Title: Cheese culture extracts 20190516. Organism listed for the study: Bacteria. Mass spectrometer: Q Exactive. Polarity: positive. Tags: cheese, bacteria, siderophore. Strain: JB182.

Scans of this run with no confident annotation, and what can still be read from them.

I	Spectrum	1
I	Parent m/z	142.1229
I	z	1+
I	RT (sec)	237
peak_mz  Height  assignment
55.055  0.01  C4H7+ (loss of C4H9NO)
56.943  0.01
58.066  0.13  C3H8N+ (loss of C5H8O)
69.070  0.02  C5H9+ (loss of C3H7NO)
72.045  0.02  C3H6NO+ (loss of C5H10)
72.938  0.04
76.095  0.01
82.065  0.01  C5H8N+ (loss of C3H8O)
83.086  0.01  C6H11+ (loss of C2H5NO)
85.065  0.06  C5H9O+ (loss of C3H7N)
86.060  0.12  C4H8NO+ (loss of C4H8)
90.948  0.05
100.076  0.01  C5H10NO+ (loss of C3H6)
107.086  0.06  C8H11+ (loss of H2O + NH3)
108.958  0.01
113.964  0.10
118.968  0.07
124.112  0.17  C8H14N+ (loss of H2O)
131.974  0.08
142.123  1.00  precursor
$$$$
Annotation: Composition C8H16NO+; not identified further. This scan alone may not settle the call. (p = 0.98)

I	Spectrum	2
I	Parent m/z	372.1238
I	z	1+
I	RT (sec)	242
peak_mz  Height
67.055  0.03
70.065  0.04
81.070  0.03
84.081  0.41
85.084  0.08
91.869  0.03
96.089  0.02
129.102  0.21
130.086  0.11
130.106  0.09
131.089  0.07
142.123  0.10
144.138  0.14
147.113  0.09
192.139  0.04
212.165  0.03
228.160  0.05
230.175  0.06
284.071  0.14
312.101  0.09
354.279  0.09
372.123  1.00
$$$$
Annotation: Low-mass fragments fit 147.113 C6H15N2O2+, 144.138 C8H18NO+, 142.123 C8H16NO+, 130.086 C6H12NO2+, 129.102 C6H13N2O+, 84.081 C5H10N+, 81.070 C6H9+, 70.065 C4H8N+, 67.055 C5H7+. Possible markers: 84.081 (lysine or pipecolate immonium).

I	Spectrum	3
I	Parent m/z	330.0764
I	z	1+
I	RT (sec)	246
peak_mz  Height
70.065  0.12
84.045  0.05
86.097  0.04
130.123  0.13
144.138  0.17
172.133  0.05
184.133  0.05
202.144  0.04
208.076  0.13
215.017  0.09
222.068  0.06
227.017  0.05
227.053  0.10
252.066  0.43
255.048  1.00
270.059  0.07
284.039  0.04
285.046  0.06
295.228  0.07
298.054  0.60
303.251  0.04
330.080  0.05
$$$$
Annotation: Low-mass fragments fit 84.045 C4H6NO+, 70.065 C4H8N+.

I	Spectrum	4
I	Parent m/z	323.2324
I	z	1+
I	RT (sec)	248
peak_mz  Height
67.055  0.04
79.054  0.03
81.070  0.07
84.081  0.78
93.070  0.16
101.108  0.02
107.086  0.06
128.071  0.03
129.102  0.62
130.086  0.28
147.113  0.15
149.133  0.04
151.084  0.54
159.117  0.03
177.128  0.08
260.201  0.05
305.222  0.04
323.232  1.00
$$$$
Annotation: Low-mass fragments fit 147.113 C6H15N2O2+, 130.086 C6H12NO2+, 129.102 C6H13N2O+, 107.086 C8H11+, 93.070 C7H9+, 84.081 C5H10N+, 81.070 C6H9+. Possible markers: 84.081 (lysine or pipecolate immonium).

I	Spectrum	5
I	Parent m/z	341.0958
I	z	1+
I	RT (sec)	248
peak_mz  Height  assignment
57.071  0.03
58.066  0.03
70.066  0.04  C4H8N+
84.081  0.04
128.071  0.03
182.061  0.04
220.076  0.07  C15H10NO+
224.167  0.07
226.033  0.04  C13H8NOS+
233.085  0.03
239.053  0.23  C15H11OS+
240.047  0.11  C14H10NOS+
252.048  0.14  C15H10NOS+ (loss of C3H7NO2)
252.089  0.06
266.064  1.00  C16H12NOS+ (loss of C2H5NO2)
276.089  0.10
280.043  0.17  C16H10NO2S+ (loss of C2H7NO)
280.231  0.05
283.054  0.11  C15H11N2O2S+ (loss of C3H6O)
297.156  0.03
309.070  0.70  C17H13N2O2S+ (loss of CH4O)
341.096  0.11  precursor
$$$$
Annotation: Best ion formula, uncertain: C18H17N2O3S+. (p = 0.60)

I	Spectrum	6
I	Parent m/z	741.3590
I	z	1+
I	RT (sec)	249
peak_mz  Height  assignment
70.065  1.00  C4H8N+
86.097  0.11  C5H12N+
115.087  0.03
120.081  0.03
130.050  0.14  C5H8NO3+
147.077  0.36  C5H11N2O3+
155.082  0.04  C7H11N2O2+
183.149  0.05  C10H19N2O+
227.102  0.08
244.129  0.72  C10H18N3O4+
245.132  0.04
263.139  0.04
$$$$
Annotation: Tentatively Pro-Phe-Pro, O=C(NC(Cc1ccccc1)C(=O)N1CCCC1C(=O)O)C1CCCN1 or a related isomer (C19H25N3O4, [2M+Na]+). This ion alone may not settle the call. (p = 0.61)

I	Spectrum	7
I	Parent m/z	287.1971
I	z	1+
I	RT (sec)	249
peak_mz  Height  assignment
57.070  0.09  C4H9+
70.066  0.06  C4H8N+
71.086  0.17  C5H11+
81.070  0.08  C6H9+
83.061  0.10  C4H7N2+
84.045  0.17  C4H6NO+
85.101  0.07  C6H13+
95.086  0.07  C7H11+
98.060  0.52  C5H8NO+
101.071  0.06  C4H9N2O+
115.087  1.00  C5H11N2O+
116.071  0.47  C5H10NO2+
129.066  0.30  C5H9N2O2+
130.050  0.80  C5H8NO3+
141.127  0.06  C9H17O+
147.077  0.23  C5H11N2O3+
155.143  0.05  C10H19O+
158.154  0.08  C9H20NO+
251.212  0.25
252.196  0.13
269.223  0.35
270.207  0.71
$$$$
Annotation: Ion C14H27N2O4+, likely [M+H]+ of C14H26N2O4; structure open. Likely class: Carboxylic acids and derivatives. (p = 0.85)

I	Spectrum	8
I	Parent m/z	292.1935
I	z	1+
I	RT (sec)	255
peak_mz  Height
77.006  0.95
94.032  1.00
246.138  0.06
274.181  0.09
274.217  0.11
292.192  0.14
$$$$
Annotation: Ranked ion formulas (unconfirmed): C14H30NO3S+ 0.26.
